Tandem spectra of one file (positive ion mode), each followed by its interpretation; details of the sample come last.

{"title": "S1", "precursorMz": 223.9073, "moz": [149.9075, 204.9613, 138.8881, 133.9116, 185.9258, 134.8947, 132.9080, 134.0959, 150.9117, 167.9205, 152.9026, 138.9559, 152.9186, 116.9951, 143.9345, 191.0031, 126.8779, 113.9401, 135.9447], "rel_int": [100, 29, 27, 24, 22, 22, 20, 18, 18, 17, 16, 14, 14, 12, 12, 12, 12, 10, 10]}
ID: Reads as inorganic or metal-containing ion. This scan alone may not settle the call. (p = 0.78). Retention 14.1 min. CE 15.

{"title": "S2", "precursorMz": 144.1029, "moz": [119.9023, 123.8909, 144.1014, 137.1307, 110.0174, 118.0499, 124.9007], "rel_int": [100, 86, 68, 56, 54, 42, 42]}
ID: Ion formula probably C7H14NO2+. This scan alone may not settle the call. Some main peaks are unassigned, so the spectrum may be mixed. Retention 14.6 min. CE 15.

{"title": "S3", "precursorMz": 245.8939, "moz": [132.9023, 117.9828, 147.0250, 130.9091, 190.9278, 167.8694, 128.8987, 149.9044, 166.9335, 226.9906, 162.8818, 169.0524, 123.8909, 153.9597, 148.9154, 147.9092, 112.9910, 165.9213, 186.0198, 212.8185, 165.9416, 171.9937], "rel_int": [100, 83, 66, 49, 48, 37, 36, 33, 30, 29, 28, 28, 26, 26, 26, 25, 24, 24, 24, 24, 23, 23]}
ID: Reads as inorganic or metal-containing ion. This scan alone may not settle the call. (p = 0.78). Retention 14.9 min. CE 15.

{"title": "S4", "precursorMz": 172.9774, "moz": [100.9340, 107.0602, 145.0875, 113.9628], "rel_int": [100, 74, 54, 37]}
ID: Reads as inorganic or metal-containing ion. This scan alone may not settle the call. (p = 0.78) The spectrum may be mixed. Retention 14.9 min. CE 15.

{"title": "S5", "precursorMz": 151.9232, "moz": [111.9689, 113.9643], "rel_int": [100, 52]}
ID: Reads as inorganic or metal-containing ion. This scan alone may not settle the call. (p = 0.78). Retention 14.6 min. CE 15.

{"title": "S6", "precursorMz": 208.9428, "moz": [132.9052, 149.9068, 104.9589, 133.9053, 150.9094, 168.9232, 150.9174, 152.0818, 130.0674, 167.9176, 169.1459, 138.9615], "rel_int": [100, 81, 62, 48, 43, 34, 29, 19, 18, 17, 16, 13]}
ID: Reads as inorganic or metal-containing ion. This scan alone may not settle the call. (p = 0.76). Retention 14.8 min. CE 15.

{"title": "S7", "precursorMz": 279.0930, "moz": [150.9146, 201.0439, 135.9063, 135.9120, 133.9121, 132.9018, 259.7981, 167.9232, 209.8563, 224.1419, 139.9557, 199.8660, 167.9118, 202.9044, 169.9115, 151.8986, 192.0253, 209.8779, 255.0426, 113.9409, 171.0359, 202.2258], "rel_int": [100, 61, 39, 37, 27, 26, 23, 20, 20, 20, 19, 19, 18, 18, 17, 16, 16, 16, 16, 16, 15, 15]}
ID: Ion formula probably C18H16OP+. This scan alone may not settle the call. Some main peaks are unassigned, so the spectrum may be mixed. The spectrum may be mixed. Retention 14.8 min. CE 15.

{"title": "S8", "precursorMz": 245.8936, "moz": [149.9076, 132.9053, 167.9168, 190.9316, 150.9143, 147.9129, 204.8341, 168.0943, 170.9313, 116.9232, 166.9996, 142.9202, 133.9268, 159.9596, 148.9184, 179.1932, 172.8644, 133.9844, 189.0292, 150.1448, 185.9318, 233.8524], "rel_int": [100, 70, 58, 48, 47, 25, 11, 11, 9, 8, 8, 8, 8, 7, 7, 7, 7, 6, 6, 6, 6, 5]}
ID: Reads as inorganic or metal-containing ion. (p = 0.80). Retention 14.0 min. CE 15.

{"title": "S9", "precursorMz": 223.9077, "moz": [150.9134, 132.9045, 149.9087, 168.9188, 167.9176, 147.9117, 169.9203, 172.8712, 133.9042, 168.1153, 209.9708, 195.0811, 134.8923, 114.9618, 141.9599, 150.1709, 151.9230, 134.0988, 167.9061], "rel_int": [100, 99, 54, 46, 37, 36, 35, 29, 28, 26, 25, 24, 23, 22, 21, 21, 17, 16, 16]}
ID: Reads as inorganic or metal-containing ion. This scan alone may not settle the call. (p = 0.78). Retention 14.7 min. CE 15.

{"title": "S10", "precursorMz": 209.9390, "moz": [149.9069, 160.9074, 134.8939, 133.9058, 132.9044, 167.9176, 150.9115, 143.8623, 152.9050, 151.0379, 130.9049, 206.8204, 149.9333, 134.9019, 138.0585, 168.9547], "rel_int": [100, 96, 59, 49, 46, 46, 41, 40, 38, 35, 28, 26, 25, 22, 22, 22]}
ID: Reads as inorganic or metal-containing ion. This scan alone may not settle the call. (p = 0.78) The spectrum may be mixed. Retention 14.7 min. CE 15.

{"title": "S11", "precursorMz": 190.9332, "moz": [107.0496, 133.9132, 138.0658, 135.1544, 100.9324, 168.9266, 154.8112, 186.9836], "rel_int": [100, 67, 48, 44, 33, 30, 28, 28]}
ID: Reads as inorganic or metal-containing ion. This scan alone may not settle the call. (p = 0.78). Retention 14.9 min. CE 15.

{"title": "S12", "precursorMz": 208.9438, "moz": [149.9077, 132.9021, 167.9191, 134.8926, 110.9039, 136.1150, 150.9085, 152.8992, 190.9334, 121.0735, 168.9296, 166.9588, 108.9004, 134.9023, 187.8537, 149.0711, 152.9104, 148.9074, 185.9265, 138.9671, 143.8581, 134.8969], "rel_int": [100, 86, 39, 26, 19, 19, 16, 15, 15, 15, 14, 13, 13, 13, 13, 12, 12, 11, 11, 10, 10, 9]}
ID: Reads as inorganic or metal-containing ion. This scan alone may not settle the call. (p = 0.78). Retention 14.1 min. CE 15.

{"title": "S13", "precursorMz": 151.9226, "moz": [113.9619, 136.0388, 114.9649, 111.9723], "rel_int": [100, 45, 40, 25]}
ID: Reads as inorganic or metal-containing ion. (p = 0.80). Retention 14.1 min. CE 15.

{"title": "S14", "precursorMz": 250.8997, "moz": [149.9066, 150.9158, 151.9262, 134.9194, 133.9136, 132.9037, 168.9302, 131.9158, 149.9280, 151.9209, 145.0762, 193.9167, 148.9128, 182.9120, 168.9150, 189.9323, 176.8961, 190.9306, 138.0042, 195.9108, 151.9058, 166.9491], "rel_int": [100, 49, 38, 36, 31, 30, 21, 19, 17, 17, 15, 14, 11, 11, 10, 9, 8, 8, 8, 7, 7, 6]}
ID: Reads as inorganic or metal-containing ion. This scan alone may not settle the call. (p = 0.78) The spectrum may be mixed. Retention 14.7 min. CE 15.

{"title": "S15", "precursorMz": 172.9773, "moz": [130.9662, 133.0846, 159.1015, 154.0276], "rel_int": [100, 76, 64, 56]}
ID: Reads as inorganic or metal-containing ion. This scan alone may not settle the call. (p = 0.78) The spectrum may be mixed. Retention 14.2 min. CE 15.

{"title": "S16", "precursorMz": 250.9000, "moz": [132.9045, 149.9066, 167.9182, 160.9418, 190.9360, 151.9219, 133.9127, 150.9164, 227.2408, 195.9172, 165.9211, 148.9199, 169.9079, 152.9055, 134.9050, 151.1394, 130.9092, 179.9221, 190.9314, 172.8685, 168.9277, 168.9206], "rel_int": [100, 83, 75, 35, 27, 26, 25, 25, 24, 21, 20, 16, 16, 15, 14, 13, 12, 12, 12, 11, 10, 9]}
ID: Reads as inorganic or metal-containing ion. This scan alone may not settle the call. (p = 0.78). Retention 14.3 min. CE 15.

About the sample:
Instrument: Waters SYNAPT G2-S
